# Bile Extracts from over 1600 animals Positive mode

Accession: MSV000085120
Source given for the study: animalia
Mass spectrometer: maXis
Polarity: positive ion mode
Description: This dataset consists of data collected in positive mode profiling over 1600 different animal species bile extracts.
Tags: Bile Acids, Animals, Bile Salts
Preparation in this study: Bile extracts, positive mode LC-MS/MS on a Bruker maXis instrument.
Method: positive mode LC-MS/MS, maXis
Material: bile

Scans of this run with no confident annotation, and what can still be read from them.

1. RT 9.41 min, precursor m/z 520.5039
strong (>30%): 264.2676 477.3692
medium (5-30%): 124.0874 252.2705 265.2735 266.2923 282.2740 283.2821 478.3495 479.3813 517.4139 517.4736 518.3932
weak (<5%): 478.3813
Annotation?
Likely formula C34H67NO3 ([M+H-H2O]+, ion C34H66NO2+). Likely class: Sphingolipids. This scan alone may not settle the call. Estimated probability 0.82.
Peak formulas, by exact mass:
- 264.2676: C18H34N+

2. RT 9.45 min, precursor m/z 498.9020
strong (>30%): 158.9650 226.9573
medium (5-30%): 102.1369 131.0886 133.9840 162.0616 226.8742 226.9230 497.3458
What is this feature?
Reads as inorganic or metal-containing ion. Estimated probability 0.80.

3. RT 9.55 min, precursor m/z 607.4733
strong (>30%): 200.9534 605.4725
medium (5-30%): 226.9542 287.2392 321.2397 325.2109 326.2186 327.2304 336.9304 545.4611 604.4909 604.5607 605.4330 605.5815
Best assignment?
Best ion formula, uncertain: C38H64NaO4+. This scan alone may not settle the call. Some main peaks are unassigned, so the spectrum may be mixed.

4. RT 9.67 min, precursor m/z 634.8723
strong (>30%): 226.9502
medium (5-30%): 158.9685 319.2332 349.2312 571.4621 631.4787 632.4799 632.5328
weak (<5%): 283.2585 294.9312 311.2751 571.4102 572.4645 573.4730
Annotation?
Reads as inorganic or metal-containing ion. This scan alone may not settle the call. Estimated probability 0.78.

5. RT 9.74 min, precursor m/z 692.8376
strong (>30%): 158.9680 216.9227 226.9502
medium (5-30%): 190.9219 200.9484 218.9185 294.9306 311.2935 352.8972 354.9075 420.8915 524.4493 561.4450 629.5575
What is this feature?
Reads as inorganic or metal-containing ion. Estimated probability 0.80.

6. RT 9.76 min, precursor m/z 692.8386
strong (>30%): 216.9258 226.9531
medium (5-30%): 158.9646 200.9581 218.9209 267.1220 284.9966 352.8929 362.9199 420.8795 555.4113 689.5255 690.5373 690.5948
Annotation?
Reads as inorganic or metal-containing ion. Estimated probability 0.80.

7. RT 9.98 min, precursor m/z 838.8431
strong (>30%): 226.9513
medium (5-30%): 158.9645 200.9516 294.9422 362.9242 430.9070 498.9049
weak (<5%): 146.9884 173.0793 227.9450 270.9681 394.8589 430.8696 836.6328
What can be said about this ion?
Probably not a sample metabolite as such: salt cluster ion, C12H8O20F6Na11+. Estimated probability 0.89.

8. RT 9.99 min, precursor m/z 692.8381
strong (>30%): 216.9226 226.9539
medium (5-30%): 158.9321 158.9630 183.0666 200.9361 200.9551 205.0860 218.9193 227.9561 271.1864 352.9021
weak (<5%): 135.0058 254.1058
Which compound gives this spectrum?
Reads as inorganic or metal-containing ion. Estimated probability 0.80.
